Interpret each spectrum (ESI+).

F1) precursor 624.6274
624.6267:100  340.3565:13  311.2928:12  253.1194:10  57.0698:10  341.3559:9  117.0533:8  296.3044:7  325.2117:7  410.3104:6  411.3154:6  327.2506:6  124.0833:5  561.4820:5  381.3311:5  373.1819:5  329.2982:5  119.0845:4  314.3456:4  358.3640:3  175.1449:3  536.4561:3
Tentative composition C40H82NO3+. RT 10.7 min.

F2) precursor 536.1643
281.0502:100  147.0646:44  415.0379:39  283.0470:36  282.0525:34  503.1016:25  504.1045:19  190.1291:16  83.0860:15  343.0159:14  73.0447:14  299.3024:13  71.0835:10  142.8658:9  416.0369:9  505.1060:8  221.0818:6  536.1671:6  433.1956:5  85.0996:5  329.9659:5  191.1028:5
Likely siloxane background ion. RT 11.0 min.

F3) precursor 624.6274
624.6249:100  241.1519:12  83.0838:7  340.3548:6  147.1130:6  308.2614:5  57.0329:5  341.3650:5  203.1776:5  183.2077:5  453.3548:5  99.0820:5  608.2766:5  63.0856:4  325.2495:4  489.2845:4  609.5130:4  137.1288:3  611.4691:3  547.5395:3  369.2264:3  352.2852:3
Composition C40H82NO3+; not identified further. A better scan would help confirm this. RT 10.8 min.

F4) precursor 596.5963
596.5964:100 [C38H78NO3+ precursor]  283.2628:10 [C18H35O2+]  340.3565:10 [C22H46NO+]  133.0850:3  89.0599:3  284.2640:2  341.3577:2  83.0849:2 [C6H11+]  311.1964:1  201.1656:1  327.2348:1  73.0267:1  373.2885:1  312.3260:1 [C20H42NO+]  57.0699:1 [C4H9+]  266.2482:1 [C17H32NO+]  359.3696:1  427.3229:1  171.1139:1  540.1642:1  311.2932:1 [C20H39O2+]  397.3148:1
Tentative composition C38H78NO3+. RT 10.8 min.

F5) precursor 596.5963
340.3559:100 [C22H46NO+]  283.2614:40 [C18H35O2+]  341.3600:24  284.2680:22  57.0704:17 [C4H9+]  596.5934:14 [C38H78NO3+ precursor]  102.0911:10 [C5H12NO+]  95.0833:10  89.0585:9  113.0945:8  312.3255:7 [C20H42NO+]  93.0700:6 [C7H9+]  245.2053:6  133.0887:6  285.2680:5  273.1419:5  88.0741:4  513.2429:4  439.1944:4  245.1326:4  70.0658:4  314.3292:3
Tentative composition C38H78NO3+. RT 10.9 min.

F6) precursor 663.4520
495.2644:100 [C30H40O4P+]  439.2020:54 [C26H32O4P+]  496.2681:28  440.1997:27  125.0937:25  251.0439:18  122.0582:18  441.2060:15  383.1353:13  327.0769:12 [C18H16O4P+]  73.0631:12  67.0529:11  337.1951:11 [C26H25+]  135.0807:11 [C9H11O+]  324.9869:11  103.0366:11  89.0592:11  552.3343:11 [C34H49O4P+•]  392.3022:10  475.3409:10  71.0863:10 [C5H11+]  161.0945:10
Likely formula C42H63O4P ([M+H]+, ion C42H64O4P+). RT 10.7 min.
Ranked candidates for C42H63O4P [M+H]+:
  Tris(2,4-di-tert-butylphenyl)phosphate, CC(C)(C)c1ccc(OP(=O)(Oc2ccc(C(C)(C)C)cc2C(C)(C)C)Oc2ccc(C(C)(C)C)cc2C(C)(C)C)c(C(C)(C)C)c1 18%
  none of these 82%

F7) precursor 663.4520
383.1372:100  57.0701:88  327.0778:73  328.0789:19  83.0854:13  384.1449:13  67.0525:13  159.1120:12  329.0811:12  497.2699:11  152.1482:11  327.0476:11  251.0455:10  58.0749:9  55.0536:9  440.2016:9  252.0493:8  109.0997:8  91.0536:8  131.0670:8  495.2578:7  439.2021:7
Composition C42H64O4P+; not identified further. A better scan would help confirm this. RT 10.7 min.

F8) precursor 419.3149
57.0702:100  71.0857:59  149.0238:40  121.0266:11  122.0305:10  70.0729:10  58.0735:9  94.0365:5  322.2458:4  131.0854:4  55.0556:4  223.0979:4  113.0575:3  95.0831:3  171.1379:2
Low-mass fragments fit 71.0857 C5H11+, 57.0702 C4H9+. No confident formula. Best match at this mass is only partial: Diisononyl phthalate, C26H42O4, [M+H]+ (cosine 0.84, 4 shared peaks). RT 10.7 min.

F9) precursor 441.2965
441.2969:100 [C26H42NaO4+ precursor]  315.1578:12 [C17H24NaO4+]  312.0206:3  155.1067:3 [C9H15O2+]  85.0641:2 [C5H9O+]  278.2017:2  387.1175:2  227.1281:2 [C12H19O4+]  135.1151:1  99.1162:1 [C7H15+]  341.0143:1  281.0573:1
Tentative composition C26H42NaO4+. Likely class: Benzene and substituted derivatives. RT 10.9 min.
Ranked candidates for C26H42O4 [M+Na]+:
  Diisononyl phthalate, CC(C)CCCCCCOC(=O)c1ccccc1C(=O)OCCCCCCC(C)C 30%
  none of these 70%

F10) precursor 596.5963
340.3563:100 [C22H46NO+]  283.2613:71 [C18H35O2+]  284.2657:22  311.2943:16 [C20H39O2+]  57.0701:16 [C4H9+]  341.3599:16  88.0753:10 [C4H10NO+]  71.0861:9 [C5H11+]  102.0906:8 [C5H12NO+]  312.3253:8 [C20H42NO+]  109.0992:8  596.5930:8 [C38H78NO3+ precursor]  70.0654:7 [C4H8N+]  313.3291:5  359.3713:4  358.3657:4 [C22H48NO2+]  135.1163:4  95.0842:3  81.0689:3  356.3411:2  67.0546:2
Tentative composition C38H78NO3+. RT 10.8 min.

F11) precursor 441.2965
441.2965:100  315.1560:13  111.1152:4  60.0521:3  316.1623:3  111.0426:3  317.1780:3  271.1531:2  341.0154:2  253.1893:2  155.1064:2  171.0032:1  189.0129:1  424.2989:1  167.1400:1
Likely formula C26H42O4 ([M+Na]+, ion C26H42NaO4+). RT 10.9 min.

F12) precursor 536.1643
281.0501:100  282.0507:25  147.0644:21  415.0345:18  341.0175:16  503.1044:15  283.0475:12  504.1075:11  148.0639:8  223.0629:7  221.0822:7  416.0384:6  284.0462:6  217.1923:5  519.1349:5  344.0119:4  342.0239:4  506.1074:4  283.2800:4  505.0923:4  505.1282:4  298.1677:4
Likely siloxane background ion. RT 10.9 min.

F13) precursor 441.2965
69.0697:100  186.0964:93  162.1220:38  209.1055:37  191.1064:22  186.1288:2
Composition C26H42NaO4+; not identified further. A better scan would help confirm this. Some main peaks are unassigned, so the spectrum may be mixed. RT 10.9 min.

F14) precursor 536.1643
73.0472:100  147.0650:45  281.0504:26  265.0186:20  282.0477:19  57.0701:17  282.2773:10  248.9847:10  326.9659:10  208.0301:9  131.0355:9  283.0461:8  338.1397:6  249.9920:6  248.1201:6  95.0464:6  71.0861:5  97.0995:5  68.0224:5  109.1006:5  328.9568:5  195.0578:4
Likely siloxane background ion. RT 10.9 min.

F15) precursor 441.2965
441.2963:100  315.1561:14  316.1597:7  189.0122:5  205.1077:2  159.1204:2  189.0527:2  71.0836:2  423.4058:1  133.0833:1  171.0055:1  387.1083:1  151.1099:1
Likely Diisononyl phthalate, CC(C)CCCCCCOC(=O)c1ccccc1C(=O)OCCCCCCC(C)C or a close isomer (C26H42O4, [M+Na]+). RT 10.9 min.

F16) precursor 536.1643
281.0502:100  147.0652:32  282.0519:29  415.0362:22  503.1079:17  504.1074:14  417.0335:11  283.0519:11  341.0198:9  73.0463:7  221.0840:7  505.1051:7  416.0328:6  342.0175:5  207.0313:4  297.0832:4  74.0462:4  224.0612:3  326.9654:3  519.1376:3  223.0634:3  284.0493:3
Likely siloxane background ion. RT 10.9 min.

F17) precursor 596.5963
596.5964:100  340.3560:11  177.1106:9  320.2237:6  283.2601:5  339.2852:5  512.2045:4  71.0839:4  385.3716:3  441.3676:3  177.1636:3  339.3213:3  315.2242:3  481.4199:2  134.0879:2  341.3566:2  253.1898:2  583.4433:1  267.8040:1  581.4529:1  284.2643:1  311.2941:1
Tentative composition C38H78NO3+. RT 10.9 min.

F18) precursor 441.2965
57.0704:100 [C4H9+]  87.0435:22 [C4H7O2+]  69.0689:14 [C5H9+]  279.8196:12  197.1335:9  109.0653:8 [C7H9O+]  107.0839:8  83.0506:4
Likely formula C26H42O4 ([M+Na]+, ion C26H42NaO4+). Likely class: Benzene and substituted derivatives. A better scan would help confirm this. RT 10.9 min.
Ranked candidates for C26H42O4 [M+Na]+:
  Diisononyl phthalate, CC(C)CCCCCCOC(=O)c1ccccc1C(=O)OCCCCCCC(C)C 30%
  bis(2-ethylheptyl) benzene-1,2-dicarboxylate, CCCCCC(CC)COC(=O)c1ccccc1C(=O)OCC(CC)CCCCC 4%
  bis(2,5-dimethylheptyl) benzene-1,2-dicarboxylate, CCC(C)CCC(C)COC(=O)c1ccccc1C(=O)OCC(C)CCC(C)CC 3%
  none of these 63%

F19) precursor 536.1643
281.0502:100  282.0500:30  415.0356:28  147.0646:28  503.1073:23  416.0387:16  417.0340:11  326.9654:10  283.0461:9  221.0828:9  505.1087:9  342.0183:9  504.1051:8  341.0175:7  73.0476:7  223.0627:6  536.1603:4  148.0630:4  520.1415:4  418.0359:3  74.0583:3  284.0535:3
Likely siloxane background ion. RT 10.8 min.

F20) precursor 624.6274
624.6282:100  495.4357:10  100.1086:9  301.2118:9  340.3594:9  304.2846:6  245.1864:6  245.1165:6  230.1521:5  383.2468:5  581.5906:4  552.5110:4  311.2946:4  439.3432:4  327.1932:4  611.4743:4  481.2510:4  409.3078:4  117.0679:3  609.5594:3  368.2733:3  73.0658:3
Composition C40H82NO3+; not identified further. A better scan would help confirm this. RT 10.7 min.

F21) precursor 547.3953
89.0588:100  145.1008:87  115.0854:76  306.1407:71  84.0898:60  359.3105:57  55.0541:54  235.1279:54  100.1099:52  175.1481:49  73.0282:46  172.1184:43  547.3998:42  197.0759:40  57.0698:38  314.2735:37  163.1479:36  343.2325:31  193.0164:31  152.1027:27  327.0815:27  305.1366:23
Low-mass fragments fit 172.1184 C6H14N5O+, 163.1479 C12H19+, 145.1008 C11H13+, 115.0854 C5H11N2O+, 89.0588 C4H9O2+, 73.0282 C3H5O2+, 57.0698 C4H9+, 55.0541 C4H7+. Possible markers: 89.0588 (polyethylene glycol unit). No confident formula. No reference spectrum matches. RT 10.7 min.

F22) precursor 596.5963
340.3554:100 [C22H46NO+]  283.2621:73 [C18H35O2+]  341.3579:31  284.2660:26  596.5963:16 [C38H78NO3+ precursor]  311.2892:9  88.0738:9  358.3723:6  102.0907:6 [C5H12NO+]  71.0846:6 [C5H11+]  111.0782:6  67.0549:5 [C5H7+]  83.0856:5 [C6H11+]  314.2996:5  55.0417:5  356.0672:4  85.0641:4 [C5H9O+]  313.3275:4  205.0849:3  133.0992:3  285.2656:3  312.2989:3
Tentative composition C38H78NO3+. RT 10.9 min.

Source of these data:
Organism or sample type: Tolypocladium inflatum
MS platform: 6545 Q-TOF LC/MS
Preparation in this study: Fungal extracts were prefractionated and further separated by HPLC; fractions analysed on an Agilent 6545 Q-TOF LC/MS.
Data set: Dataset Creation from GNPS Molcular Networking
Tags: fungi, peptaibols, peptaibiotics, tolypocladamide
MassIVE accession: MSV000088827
